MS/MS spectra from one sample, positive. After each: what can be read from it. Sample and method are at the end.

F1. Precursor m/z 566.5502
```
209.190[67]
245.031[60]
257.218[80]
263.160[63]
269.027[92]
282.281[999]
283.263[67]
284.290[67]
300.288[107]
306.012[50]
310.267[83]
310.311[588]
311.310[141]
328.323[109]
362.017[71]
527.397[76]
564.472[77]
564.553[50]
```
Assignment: The ion is C36H72NO3+. This scan alone may not settle the call. Retention 10.9 min.

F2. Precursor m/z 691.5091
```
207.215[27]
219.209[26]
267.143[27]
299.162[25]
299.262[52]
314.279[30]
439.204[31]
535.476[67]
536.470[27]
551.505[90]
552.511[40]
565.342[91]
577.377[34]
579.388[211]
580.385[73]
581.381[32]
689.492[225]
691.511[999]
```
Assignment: Ion formula probably C39H72NaO8+. This ion alone may not settle the call. Retention 11.0 min.

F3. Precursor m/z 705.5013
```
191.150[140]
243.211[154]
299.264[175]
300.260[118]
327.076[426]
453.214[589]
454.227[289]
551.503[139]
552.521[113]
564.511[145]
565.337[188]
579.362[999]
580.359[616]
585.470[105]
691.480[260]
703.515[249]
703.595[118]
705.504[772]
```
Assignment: Ion formula probably C45H70O4P+. This scan alone may not settle the call. Retention 11.0 min.

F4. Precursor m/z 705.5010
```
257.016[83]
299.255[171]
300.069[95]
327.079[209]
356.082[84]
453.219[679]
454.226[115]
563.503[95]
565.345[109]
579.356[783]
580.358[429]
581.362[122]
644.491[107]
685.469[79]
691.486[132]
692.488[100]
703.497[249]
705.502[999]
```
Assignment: Ion formula probably C45H70O4P+. This scan alone may not settle the call. Retention 11.0 min.

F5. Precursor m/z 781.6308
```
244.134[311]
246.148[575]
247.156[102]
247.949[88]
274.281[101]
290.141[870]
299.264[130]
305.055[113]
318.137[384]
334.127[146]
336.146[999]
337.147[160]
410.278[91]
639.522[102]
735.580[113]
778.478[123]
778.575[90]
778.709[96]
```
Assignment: Ion formula probably C45H85N2O8+. This ion alone may not settle the call. Retention 11.0 min.

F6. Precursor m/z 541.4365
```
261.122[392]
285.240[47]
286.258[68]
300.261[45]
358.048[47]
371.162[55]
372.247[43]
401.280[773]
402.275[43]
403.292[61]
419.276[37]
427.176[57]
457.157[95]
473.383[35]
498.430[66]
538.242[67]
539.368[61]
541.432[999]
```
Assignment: Ion formula probably C30H63NaO4P+. This scan alone may not settle the call. Retention 11.1 min.
Assigned peaks: 541.432 = precursor; 401.280 = C20H43NaO4P+ (loss of C10H20); 261.122 = C10H23NaO4P+

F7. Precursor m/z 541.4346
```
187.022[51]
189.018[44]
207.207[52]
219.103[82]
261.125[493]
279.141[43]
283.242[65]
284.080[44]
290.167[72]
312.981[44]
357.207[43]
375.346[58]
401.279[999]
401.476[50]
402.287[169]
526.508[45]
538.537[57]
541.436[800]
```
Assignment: Ion formula probably C30H63NaO4P+. This scan alone may not settle the call. Retention 11.1 min.
Assigned peaks: 541.436 = precursor; 401.279 = C20H43NaO4P+ (loss of C10H20)

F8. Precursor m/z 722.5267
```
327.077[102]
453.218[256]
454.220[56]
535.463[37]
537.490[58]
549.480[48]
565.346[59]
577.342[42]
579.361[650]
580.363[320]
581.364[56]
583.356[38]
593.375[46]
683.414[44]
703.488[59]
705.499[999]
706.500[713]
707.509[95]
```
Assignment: Ion formula probably C45H73NO4P+. This ion alone may not settle the call. Retention 11.1 min.
Assigned peaks: 705.499 = C45H70O4P+ (loss of NH3); 593.375 = C37H54O4P+ (loss of C8H19N); 579.361 = C36H52O4P+ (loss of C9H21N); 565.346 = C35H50O4P+ (loss of C10H23N); 453.218 = C27H34O4P+; 327.077 = C18H16O4P+

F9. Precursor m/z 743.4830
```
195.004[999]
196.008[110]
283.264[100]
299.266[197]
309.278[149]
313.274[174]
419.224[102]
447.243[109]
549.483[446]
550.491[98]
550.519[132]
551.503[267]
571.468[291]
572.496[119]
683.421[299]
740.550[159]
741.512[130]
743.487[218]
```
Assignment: Ion formula probably C38H73NaO10P+. Retention 11.1 min.
Assigned peaks: 743.487 = precursor; 571.468 = C35H64NaO4+ (loss of C3H9O6P); 549.483 = C33H66NaO4+ (loss of C5H7O6P); 313.274 = C19H37O3+; 309.278 = C20H37O2+; 283.264 = C18H35O2+

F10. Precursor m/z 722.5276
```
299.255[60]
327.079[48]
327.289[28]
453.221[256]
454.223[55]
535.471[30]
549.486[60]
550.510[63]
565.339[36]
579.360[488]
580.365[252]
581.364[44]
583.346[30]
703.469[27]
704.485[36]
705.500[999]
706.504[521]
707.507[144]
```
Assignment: Ion formula probably C45H73NO4P+. This ion alone may not settle the call. Retention 11.1 min.
Assigned peaks: 705.500 = C45H70O4P+ (loss of NH3); 580.365 = C36H53O4P+•; 579.360 = C36H52O4P+ (loss of C9H21N)

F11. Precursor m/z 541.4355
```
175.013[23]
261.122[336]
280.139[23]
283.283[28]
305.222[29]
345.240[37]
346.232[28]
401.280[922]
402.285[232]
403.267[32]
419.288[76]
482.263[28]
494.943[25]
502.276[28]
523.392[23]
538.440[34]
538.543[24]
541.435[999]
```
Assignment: Ion formula probably C30H63NaO4P+. This scan alone may not settle the call. Retention 11.1 min.
Assigned peaks: 541.435 = precursor; 401.280 = C20H43NaO4P+ (loss of C10H20); 261.122 = C10H23NaO4P+

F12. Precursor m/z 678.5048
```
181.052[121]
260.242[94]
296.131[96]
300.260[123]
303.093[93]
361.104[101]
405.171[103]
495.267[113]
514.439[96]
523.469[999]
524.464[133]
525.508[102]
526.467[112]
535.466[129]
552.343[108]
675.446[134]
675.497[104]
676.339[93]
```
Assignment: Ion formula probably C36H73NO8P+. Retention 11.2 min.
Assigned peaks: 523.469 = C33H63O4+ (loss of C3H10NO4P); 514.439 = C30H61NO3P+ (loss of C6H12O5); 181.052 = C12H7NO+•

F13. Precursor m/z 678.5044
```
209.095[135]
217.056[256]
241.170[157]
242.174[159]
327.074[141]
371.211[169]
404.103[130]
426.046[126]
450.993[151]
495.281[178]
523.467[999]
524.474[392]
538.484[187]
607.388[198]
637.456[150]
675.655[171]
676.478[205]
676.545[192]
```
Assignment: Ion formula probably C36H73NO8P+. Retention 11.2 min.

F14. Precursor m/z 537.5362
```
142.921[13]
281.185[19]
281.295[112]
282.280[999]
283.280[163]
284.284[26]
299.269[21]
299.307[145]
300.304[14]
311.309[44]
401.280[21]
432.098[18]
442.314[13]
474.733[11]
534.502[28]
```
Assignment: Ion C34H69N2O2+, likely [M+H]+ of C34H68N2O2; structure open. This scan alone may not settle the call. Retention 11.4 min.
Assigned peaks: 282.280 = C18H36NO+; 281.295 = C18H37N2+
Possible structures for C34H68N2O2 [M+H]+ (probability): N-[2-(hexadecanoylamino)ethyl]hexadecanamide, CCCCCCCCCCCCCCCC(=O)NCCNC(=O)CCCCCCCCCCCCCCC, p=0.45; not listed, p=0.55

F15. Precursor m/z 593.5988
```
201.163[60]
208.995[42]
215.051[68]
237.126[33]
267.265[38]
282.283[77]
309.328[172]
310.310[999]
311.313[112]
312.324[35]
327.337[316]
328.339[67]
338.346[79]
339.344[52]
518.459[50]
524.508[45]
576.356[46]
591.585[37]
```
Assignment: Ion C38H77N2O2+, likely [M+H]+ of C38H76N2O2; structure open. This scan alone may not settle the call. Retention 11.5 min.
Assigned peaks: 327.337 = C20H43N2O+; 310.310 = C20H40NO+; 201.163 = C15H21+
Possible structures for C38H76N2O2 [M+H]+ (probability): CCCCCCCCCCCCCCCCCC(=O)NCCNC(=O)CCCCCCCCCCCCCCCCC, p=0.35; CC(C)CCCCCCCCCCCCCCC(=O)NCCNC(=O)CCCCCCCCCCCCCCC(C)C, p=0.04; not listed, p=0.61

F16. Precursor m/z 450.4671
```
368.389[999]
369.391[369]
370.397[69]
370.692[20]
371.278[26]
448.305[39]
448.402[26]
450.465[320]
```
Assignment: Ion C30H60NO+, likely [M+H]+ of C30H59NO; structure open. Retention 11.5 min.
Assigned peaks: 450.465 = precursor; 368.389 = C24H50NO+ (loss of C6H10)

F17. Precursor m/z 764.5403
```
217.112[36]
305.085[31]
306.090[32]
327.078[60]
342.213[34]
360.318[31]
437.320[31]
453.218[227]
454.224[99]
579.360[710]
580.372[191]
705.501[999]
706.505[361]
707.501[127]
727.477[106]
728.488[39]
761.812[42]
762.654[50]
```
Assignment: Ion formula probably C40H79NO10P+. This ion alone may not settle the call. Retention 11.6 min.

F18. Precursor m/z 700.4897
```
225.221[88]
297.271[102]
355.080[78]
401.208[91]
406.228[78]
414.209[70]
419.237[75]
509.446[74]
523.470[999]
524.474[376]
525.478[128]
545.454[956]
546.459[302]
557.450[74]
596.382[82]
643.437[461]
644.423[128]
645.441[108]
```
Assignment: Ion formula probably C36H72NNaO8P+. Retention 11.6 min.
Assigned peaks: 644.423 = C32H64NNaO8P+ (loss of C4H8); 225.221 = C15H29O+
Possible structures for C36H72NO8P [M+Na]+ (probability): CCCCCCCCCCCCCCC(=O)OCC(COP(=O)(O)OCCNC)OC(=O)CCCCCCCCCCCCCC, p=0.30; CCCCCCCCCCCCCCCC(=O)OC(COC(=O)CCCCCCCCCCCCC)COP(=O)(O)OCCNC, p=0.13; CCCCCCCCCCCCCCCC(=O)OCC(COP(=O)(O)OCCNC)OC(=O)CCCCCCCCCCCCC, p=0.09; not listed, p=0.48

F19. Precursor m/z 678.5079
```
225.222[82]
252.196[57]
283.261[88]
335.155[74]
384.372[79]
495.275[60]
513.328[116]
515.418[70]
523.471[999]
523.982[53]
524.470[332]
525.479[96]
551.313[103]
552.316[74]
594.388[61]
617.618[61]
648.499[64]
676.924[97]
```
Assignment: Ion formula probably C36H73NO8P+. Likely class: Glycerophospholipids. Retention 11.7 min.
Assigned peaks: 523.471 = C33H63O4+ (loss of C3H10NO4P); 252.196 = C15H26NO2+; 225.222 = C15H29O+

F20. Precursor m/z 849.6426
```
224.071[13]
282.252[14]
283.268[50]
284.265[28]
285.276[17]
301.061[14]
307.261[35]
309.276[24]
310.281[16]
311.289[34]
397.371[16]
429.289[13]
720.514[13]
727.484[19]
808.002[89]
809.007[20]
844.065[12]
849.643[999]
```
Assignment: Ion formula probably C48H90NaO10+. This ion alone may not settle the call. Retention 11.7 min.

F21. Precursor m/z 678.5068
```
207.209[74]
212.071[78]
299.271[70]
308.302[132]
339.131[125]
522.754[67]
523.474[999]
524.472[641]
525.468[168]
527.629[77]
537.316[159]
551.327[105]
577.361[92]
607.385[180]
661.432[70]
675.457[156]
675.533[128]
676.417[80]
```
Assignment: Ion formula probably C36H73NO8P+. Retention 11.7 min.

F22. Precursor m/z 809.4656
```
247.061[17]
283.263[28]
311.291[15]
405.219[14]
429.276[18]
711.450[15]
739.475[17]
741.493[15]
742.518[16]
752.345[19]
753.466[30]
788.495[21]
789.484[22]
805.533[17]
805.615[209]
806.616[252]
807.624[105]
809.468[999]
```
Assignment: Ion formula probably C41H70NaO14+. This scan alone may not settle the call. Retention 11.8 min.

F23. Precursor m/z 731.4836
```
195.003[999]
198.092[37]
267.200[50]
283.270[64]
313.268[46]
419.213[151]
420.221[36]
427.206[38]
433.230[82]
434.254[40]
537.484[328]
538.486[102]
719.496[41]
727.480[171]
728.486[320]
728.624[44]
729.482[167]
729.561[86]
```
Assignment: Ion formula probably C37H73NaO10P+. Retention 11.8 min.
Assigned peaks: 537.484 = C32H66NaO4+ (loss of C5H7O6P); 433.230 = C19H39NaO7P+; 195.003 = C3H9NaO6P+

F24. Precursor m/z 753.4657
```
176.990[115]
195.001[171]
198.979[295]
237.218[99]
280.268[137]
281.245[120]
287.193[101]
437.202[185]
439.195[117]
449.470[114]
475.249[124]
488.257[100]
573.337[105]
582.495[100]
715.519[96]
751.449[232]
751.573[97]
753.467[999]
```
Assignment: Ion formula probably C39H71NaO10P+. Retention 11.9 min.

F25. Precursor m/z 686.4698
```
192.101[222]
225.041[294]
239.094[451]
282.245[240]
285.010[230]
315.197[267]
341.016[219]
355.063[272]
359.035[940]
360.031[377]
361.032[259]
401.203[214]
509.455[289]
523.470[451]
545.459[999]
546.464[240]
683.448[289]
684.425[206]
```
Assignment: Ion formula probably C35H70NNaO8P+. This scan alone may not settle the call. Retention 11.9 min.

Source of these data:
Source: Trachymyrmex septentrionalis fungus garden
Mass spectrometer: maXis
Extract: dichloromethane/methanol
Material: fungus garden
Method: C18 reversed phase, ESI, maXis Q-TOF
Title: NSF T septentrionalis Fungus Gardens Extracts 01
